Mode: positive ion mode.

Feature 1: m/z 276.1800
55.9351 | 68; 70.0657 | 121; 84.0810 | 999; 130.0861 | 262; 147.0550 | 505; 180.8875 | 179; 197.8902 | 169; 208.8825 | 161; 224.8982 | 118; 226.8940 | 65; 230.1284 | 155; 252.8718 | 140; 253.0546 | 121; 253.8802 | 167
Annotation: Likely inorganic or metal-containing ion. A better scan would help confirm this. Estimated probability 0.78. Observed at 2.4 min.

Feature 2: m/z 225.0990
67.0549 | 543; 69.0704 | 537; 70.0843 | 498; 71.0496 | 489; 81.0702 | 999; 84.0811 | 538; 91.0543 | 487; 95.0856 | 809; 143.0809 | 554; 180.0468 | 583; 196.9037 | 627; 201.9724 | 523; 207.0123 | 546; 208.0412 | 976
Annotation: Mass differences fit C2H8NO4P to 84.0811. By mass alone: 95.0856 C7H11+, 91.0543 C7H7+, 84.0811 C5H10N+, 81.0702 C6H9+, 69.0704 C5H9+, 67.0549 C5H7+. Formula: undetermined. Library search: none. Observed at 2.5 min.

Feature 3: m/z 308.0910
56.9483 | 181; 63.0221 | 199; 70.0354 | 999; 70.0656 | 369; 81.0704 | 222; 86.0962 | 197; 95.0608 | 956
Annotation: By mass alone: 95.0608 C5H7N2+, 86.0962 C5H12N+, 81.0704 C6H9+, 70.0656 C4H8N+. Formula: undetermined. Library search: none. Observed at 2.5 min.

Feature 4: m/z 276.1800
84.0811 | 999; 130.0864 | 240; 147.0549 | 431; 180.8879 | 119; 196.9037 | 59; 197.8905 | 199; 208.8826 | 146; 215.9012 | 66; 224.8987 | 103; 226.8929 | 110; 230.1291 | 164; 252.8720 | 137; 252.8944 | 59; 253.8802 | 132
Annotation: Likely inorganic or metal-containing ion. A better scan would help confirm this. Estimated probability 0.78. Observed at 2.4 min.

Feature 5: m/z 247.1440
60.0815 | 89 "C3H10N+"; 67.0547 | 90 "C5H7+"; 84.0447 | 445 "C4H6NO+"; 84.9600 | 85; 85.0288 | 999 "C4H5O2+"; 86.0322 | 359; 91.0545 | 467 "C7H7+"; 93.0702 | 191 "C7H9+"; 109.1011 | 71 "C8H13+"; 124.0869 | 559; 136.0758 | 421 "C8H10NO+"; 196.9033 | 94; 224.8992 | 190; 224.9273 | 227
Annotation: Ion formula probably C14H19N2O2+. Estimated probability 0.62. Observed at 2.3 min.

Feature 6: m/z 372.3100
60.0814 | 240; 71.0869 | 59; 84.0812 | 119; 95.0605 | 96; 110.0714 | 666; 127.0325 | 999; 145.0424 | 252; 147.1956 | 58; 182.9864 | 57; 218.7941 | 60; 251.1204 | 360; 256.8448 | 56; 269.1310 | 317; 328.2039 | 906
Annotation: Composition C21H42NO4+; not identified further. A better scan would help confirm this. Some main peaks are unassigned, so the spectrum may be mixed. Observed at 2.6 min.

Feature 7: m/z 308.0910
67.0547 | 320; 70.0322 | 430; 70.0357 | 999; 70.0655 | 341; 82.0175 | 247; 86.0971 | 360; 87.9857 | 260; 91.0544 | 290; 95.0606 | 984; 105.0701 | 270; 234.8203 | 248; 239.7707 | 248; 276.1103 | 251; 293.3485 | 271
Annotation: By mass alone: 105.0701 C8H9+, 95.0606 C5H7N2+, 91.0544 C7H7+, 86.0971 C5H12N+, 70.0655 C4H8N+, 67.0547 C5H7+. Formula: undetermined. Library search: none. Observed at 2.4 min.

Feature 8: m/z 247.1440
60.0814 | 286 "C3H10N+"; 84.0448 | 480 "C4H6NO+"; 85.0287 | 999 "C4H5O2+"; 86.0320 | 440; 91.0545 | 631 "C7H7+"; 93.0700 | 128 "C7H9+"; 95.0858 | 204 "C7H11+"; 121.1010 | 125 "C9H13+"; 124.0868 | 594; 135.1161 | 195 "C10H15+"; 136.0753 | 570 "C8H10NO+"; 196.9322 | 119; 224.8983 | 127; 224.9268 | 307
Annotation: Ion formula probably C14H19N2O2+. Estimated probability 0.62. Observed at 2.2 min.

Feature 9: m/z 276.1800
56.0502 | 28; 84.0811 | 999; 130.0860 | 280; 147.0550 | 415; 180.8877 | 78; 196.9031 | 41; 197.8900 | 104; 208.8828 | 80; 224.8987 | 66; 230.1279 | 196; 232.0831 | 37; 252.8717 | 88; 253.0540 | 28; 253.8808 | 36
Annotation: Likely inorganic or metal-containing ion. A better scan would help confirm this. Estimated probability 0.78. Observed at 2.4 min.

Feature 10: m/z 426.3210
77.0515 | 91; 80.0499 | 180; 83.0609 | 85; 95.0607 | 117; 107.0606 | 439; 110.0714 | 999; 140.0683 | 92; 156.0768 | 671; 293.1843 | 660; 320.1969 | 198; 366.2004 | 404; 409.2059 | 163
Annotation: Ion formula probably C24H44NO5+. Observed at 2.3 min.

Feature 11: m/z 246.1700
69.0706 | 90 "C5H9+"; 84.0449 | 228 "C4H6NO+"; 84.9597 | 75; 85.0288 | 999 "C4H5O2+"; 86.0242 | 223 "C3H4NO2+"; 91.0545 | 236 "C7H7+"; 132.0292 | 291 "C4H6NO4+"; 136.0756 | 254; 194.9433 | 112; 204.9278 | 245; 222.9018 | 58; 223.0549 | 265; 228.1222 | 81; 246.1710 | 343 "C12H24NO4+ (precursor)"
Annotation: Ion formula probably C12H24NO4+. Estimated probability 0.65. Observed at 2.4 min.

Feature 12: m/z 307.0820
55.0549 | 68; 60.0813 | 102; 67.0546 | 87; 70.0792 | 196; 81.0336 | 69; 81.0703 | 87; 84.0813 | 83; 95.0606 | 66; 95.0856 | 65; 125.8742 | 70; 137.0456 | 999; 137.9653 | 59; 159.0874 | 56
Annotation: By mass alone: 95.0856 C7H11+, 95.0606 C5H7N2+, 84.0813 C5H10N+, 81.0703 C6H9+, 67.0546 C5H7+, 60.0813 C3H10N+, 55.0549 C4H7+. Tentative formulas, best first: C16H11N4O3+ 0.45. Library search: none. Observed at 2.6 min.

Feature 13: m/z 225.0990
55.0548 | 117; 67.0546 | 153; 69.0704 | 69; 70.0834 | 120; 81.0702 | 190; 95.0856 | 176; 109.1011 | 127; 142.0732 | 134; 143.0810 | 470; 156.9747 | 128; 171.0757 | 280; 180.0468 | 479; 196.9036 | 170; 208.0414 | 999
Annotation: By mass alone: 95.0856 C7H11+, 81.0702 C6H9+, 69.0704 C5H9+, 67.0546 C5H7+, 55.0548 C4H7+. Formula: undetermined. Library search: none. Observed at 2.6 min.

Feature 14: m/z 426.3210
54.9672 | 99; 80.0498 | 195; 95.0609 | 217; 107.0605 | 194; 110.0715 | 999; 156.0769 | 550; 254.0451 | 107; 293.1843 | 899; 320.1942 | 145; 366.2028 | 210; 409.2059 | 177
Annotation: Tentatively cholic acid, CC(CCC(=O)O)C1CCC2C3C(O)CC4CC(O)CCC4(C)C3CC(O)C12C (C24H40O5, [M+NH4]+). Observed at 2.3 min.

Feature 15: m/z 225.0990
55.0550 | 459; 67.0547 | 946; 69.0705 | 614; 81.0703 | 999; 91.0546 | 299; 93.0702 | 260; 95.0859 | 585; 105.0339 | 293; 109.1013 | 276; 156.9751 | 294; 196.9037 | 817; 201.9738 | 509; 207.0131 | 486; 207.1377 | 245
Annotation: By mass alone: 109.1013 C8H13+, 95.0859 C7H11+, 93.0702 C7H9+, 91.0546 C7H7+, 81.0703 C6H9+, 69.0705 C5H9+, 67.0547 C5H7+, 55.0550 C4H7+. Formula: undetermined. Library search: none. Observed at 2.5 min.

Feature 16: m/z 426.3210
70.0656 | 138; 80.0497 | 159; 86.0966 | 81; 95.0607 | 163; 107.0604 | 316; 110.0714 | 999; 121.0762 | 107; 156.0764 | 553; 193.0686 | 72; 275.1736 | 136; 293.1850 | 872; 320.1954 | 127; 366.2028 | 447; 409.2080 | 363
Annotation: Ion formula probably C24H44NO5+. Observed at 2.3 min.

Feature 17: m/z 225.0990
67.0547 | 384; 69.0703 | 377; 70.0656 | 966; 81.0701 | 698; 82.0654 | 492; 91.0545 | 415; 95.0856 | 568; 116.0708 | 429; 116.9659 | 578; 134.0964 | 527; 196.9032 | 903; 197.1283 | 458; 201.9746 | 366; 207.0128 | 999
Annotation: By mass alone: 116.0708 C5H10NO2+, 95.0856 C7H11+, 91.0545 C7H7+, 82.0654 C5H8N+, 81.0701 C6H9+, 70.0656 C4H8N+, 69.0703 C5H9+, 67.0547 C5H7+. Formula: undetermined. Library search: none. Observed at 2.2 min.

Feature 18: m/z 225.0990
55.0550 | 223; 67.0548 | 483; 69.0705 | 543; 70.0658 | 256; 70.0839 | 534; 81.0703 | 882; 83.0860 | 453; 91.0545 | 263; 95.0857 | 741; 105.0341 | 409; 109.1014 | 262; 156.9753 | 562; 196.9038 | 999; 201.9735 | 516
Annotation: By mass alone: 109.1014 C8H13+, 95.0857 C7H11+, 91.0545 C7H7+, 83.0860 C6H11+, 81.0703 C6H9+, 70.0658 C4H8N+, 69.0705 C5H9+, 67.0548 C5H7+, 55.0550 C4H7+. Formula: undetermined. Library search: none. Observed at 2.3 min.

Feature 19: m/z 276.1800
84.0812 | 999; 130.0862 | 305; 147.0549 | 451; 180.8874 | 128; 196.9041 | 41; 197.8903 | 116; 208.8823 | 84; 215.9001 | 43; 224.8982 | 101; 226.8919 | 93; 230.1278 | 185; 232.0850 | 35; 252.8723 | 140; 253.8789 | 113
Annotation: Likely inorganic or metal-containing ion. A better scan would help confirm this. Estimated probability 0.78. Observed at 2.4 min.

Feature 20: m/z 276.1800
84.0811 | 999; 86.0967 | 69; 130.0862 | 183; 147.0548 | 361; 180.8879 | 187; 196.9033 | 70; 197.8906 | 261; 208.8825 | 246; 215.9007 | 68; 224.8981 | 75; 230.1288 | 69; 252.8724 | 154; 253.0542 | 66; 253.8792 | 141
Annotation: Likely inorganic or metal-containing ion. A better scan would help confirm this. Estimated probability 0.78. Observed at 2.4 min.

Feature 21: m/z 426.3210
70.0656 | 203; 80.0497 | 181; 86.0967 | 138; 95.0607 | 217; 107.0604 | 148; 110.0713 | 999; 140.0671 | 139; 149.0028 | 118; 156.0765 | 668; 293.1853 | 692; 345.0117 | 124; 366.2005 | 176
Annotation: Ion formula probably C24H44NO5+. Observed at 2.4 min.

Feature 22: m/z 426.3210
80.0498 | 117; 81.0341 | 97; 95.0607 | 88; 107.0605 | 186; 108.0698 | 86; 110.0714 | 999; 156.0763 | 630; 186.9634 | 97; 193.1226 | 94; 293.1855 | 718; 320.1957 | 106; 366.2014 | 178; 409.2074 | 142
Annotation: Ion formula probably C24H44NO5+. Observed at 2.3 min.

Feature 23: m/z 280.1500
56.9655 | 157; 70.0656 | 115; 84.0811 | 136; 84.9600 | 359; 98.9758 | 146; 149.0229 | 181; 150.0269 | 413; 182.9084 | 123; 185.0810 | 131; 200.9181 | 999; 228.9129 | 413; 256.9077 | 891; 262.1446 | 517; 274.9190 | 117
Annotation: Likely inorganic or metal-containing ion. A better scan would help confirm this. Estimated probability 0.78. Observed at 2.6 min.

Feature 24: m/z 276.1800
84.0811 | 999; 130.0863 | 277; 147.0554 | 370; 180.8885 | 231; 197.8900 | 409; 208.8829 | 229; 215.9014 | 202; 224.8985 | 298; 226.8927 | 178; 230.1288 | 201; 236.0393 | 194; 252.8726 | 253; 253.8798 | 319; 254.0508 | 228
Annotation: Likely inorganic or metal-containing ion. A better scan would help confirm this. Estimated probability 0.78. Observed at 2.3 min.

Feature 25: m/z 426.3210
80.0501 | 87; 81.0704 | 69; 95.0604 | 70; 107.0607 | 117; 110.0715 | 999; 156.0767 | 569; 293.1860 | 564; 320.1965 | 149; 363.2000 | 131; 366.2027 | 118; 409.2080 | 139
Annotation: Tentatively cholic acid, CC(CCC(=O)O)C1CCC2C3C(O)CC4CC(O)CCC4(C)C3CC(O)C12C (C24H40O5, [M+NH4]+). Observed at 2.3 min.

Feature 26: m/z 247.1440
79.0546 | 86 "C6H7+"; 84.0449 | 418 "C4H6NO+"; 84.9604 | 84; 85.0288 | 999 "C4H5O2+"; 86.0322 | 430; 91.0545 | 516 "C7H7+"; 93.0703 | 255 "C7H9+"; 95.0857 | 83 "C7H11+"; 121.1014 | 90 "C9H13+"; 124.0868 | 451; 135.1168 | 82 "C10H15+"; 136.0756 | 560 "C8H10NO+"; 224.8994 | 169; 224.9272 | 266
Annotation: Ion formula probably C14H19N2O2+. Estimated probability 0.62. Observed at 2.3 min.

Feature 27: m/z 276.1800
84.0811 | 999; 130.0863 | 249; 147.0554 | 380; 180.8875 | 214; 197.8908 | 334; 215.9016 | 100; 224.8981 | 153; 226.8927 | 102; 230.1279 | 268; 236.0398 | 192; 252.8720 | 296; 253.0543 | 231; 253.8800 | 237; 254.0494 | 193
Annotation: Likely inorganic or metal-containing ion. A better scan would help confirm this. Estimated probability 0.78. Observed at 2.3 min.

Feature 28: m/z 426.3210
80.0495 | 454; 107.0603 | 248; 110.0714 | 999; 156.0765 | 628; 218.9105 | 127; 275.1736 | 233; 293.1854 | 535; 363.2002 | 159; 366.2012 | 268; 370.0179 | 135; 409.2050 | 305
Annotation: Ion formula probably C24H44NO5+. Observed at 2.2 min.

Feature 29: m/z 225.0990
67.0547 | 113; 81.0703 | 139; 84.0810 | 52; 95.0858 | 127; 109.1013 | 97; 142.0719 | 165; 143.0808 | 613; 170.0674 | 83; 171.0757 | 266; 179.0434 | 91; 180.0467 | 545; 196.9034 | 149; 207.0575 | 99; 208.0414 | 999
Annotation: By mass alone: 109.1013 C8H13+, 95.0858 C7H11+, 84.0810 C5H10N+, 81.0703 C6H9+, 67.0547 C5H7+. Formula: undetermined. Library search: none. Observed at 2.6 min.

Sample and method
Source: Papio
Mass spectrometer: Q Exactive
Preparation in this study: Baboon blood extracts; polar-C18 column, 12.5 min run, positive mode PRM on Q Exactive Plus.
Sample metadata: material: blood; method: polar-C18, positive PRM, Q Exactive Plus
Project: Massive UTEP BB Pos PRM 04192019
